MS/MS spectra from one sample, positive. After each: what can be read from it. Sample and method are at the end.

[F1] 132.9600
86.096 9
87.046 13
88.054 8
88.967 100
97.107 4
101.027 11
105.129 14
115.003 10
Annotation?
Reads as inorganic or metal-containing ion. This scan alone may not settle the call. Confidence 0.78. RT = 80 s

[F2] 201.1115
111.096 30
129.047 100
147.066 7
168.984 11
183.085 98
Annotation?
Ion formula probably C10H17O4+. This scan alone may not settle the call. Much of the strong signal is not assigned to this ion. RT = 80 s

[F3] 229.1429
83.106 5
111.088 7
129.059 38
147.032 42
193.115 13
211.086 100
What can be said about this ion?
Ion formula probably C12H21O4+. This scan alone may not settle the call. Much of the strong signal is not assigned to this ion. RT = 81 s

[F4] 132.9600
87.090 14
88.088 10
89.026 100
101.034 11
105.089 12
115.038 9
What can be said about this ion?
Reads as inorganic or metal-containing ion. This scan alone may not settle the call. Confidence 0.78. RT = 81 s

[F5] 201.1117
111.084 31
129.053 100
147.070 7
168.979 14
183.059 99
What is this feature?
Ion formula probably C10H17O4+. This scan alone may not settle the call. Much of the strong signal is not assigned to this ion. RT = 81 s

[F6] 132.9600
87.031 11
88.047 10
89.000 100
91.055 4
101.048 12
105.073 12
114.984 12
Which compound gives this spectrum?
Reads as inorganic or metal-containing ion. This scan alone may not settle the call. Confidence 0.78. RT = 82 s

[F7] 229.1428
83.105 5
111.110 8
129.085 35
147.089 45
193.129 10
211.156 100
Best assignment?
Ion formula probably C12H21O4+. This scan alone may not settle the call. Much of the strong signal is not assigned to this ion. RT = 83 s

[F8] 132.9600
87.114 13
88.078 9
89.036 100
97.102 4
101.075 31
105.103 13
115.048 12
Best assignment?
Reads as inorganic or metal-containing ion. This scan alone may not settle the call. Confidence 0.78. RT = 84 s

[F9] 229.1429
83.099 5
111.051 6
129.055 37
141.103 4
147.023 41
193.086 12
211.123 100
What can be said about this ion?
Ion formula probably C12H21O4+. This scan alone may not settle the call. Much of the strong signal is not assigned to this ion. RT = 84 s

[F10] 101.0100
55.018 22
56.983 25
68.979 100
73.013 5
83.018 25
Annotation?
Reads as inorganic or metal-containing ion. This scan alone may not settle the call. Confidence 0.71. RT = 87 s

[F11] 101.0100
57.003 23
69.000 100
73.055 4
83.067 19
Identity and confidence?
Reads as inorganic or metal-containing ion. This scan alone may not settle the call. Confidence 0.78. RT = 88 s

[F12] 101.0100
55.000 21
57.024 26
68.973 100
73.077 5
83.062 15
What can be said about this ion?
Reads as inorganic or metal-containing ion. This scan alone may not settle the call. Confidence 0.78. RT = 89 s

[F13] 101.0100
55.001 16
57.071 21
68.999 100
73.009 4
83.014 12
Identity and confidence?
Reads as inorganic or metal-containing ion. This scan alone may not settle the call. Confidence 0.78. RT = 90 s

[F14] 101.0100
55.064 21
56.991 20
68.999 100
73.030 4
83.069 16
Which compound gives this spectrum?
Reads as inorganic or metal-containing ion. This scan alone may not settle the call. Confidence 0.78. RT = 91 s

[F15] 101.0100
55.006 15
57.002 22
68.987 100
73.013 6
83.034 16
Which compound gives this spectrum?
Reads as inorganic or metal-containing ion. This scan alone may not settle the call. Confidence 0.78. RT = 92 s

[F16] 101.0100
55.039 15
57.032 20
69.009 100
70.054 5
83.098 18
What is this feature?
Reads as inorganic or metal-containing ion. This scan alone may not settle the call. Confidence 0.78. RT = 93 s

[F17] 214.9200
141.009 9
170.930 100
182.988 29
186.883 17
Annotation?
Reads as inorganic or metal-containing ion. Confidence 0.80. RT = 94 s

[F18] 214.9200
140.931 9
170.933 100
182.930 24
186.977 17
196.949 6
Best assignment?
Reads as inorganic or metal-containing ion. Confidence 0.65. RT = 95 s

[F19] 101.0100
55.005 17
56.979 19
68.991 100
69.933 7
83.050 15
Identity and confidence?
Reads as inorganic or metal-containing ion. This scan alone may not settle the call. Confidence 0.78. RT = 96 s

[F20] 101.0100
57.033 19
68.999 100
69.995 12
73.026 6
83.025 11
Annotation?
Reads as inorganic or metal-containing ion. This scan alone may not settle the call. Confidence 0.78. RT = 97 s

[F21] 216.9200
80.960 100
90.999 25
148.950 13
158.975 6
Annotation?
Reads as inorganic or metal-containing ion. This scan alone may not settle the call. Confidence 0.78. RT = 103 s

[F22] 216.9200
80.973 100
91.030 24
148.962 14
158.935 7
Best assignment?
Reads as inorganic or metal-containing ion. Confidence 0.80. RT = 104 s

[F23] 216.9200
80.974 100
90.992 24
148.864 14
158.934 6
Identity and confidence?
Reads as inorganic or metal-containing ion. Confidence 0.80. RT = 105 s

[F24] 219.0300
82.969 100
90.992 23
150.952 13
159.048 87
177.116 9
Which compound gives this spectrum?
Reads as inorganic or metal-containing ion. This scan alone may not settle the call. Confidence 0.78. RT = 106 s

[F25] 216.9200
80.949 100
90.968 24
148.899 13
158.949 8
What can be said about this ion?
Reads as inorganic or metal-containing ion. Confidence 0.80. RT = 106 s

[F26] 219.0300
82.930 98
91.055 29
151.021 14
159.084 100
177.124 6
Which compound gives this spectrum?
Reads as inorganic or metal-containing ion. This scan alone may not settle the call. Confidence 0.78. RT = 106 s

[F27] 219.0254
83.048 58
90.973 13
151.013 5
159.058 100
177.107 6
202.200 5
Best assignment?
Reads as inorganic or metal-containing ion. This scan alone may not settle the call. Confidence 0.78. RT = 107 s

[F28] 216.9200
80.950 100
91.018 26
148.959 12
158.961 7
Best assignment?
Reads as inorganic or metal-containing ion. Confidence 0.65. RT = 108 s

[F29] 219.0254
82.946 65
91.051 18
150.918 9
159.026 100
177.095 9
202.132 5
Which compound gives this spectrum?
Reads as inorganic or metal-containing ion. This scan alone may not settle the call. Confidence 0.78. RT = 108 s

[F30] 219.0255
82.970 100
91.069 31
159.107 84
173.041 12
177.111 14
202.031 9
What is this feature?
Reads as inorganic or metal-containing ion. This scan alone may not settle the call. Confidence 0.78. RT = 109 s

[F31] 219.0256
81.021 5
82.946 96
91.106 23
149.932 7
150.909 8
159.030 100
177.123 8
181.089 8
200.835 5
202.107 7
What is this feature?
Reads as inorganic or metal-containing ion. This scan alone may not settle the call. Confidence 0.78. RT = 110 s

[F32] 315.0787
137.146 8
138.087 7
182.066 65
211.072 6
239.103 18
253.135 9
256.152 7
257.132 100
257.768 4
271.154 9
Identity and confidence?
Ion formula probably C10H16N2NaO8+. This scan alone may not settle the call. Much of the strong signal is not assigned to this ion. RT = 112 s

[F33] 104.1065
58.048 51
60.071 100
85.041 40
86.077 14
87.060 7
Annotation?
Composition C5H14NO+; not identified further. This scan alone may not settle the call. Much of the strong signal is not assigned to this ion. RT = 112 s

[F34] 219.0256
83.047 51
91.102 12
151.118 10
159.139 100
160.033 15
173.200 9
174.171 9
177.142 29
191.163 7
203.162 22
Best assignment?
Reads as inorganic or metal-containing ion. This scan alone may not settle the call. Confidence 0.78. RT = 113 s

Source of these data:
Source: Homo sapiens
MS platform: LTQ Orbitrap Velos (Thermo Scientific)
Material: maternal plasma
Dataset: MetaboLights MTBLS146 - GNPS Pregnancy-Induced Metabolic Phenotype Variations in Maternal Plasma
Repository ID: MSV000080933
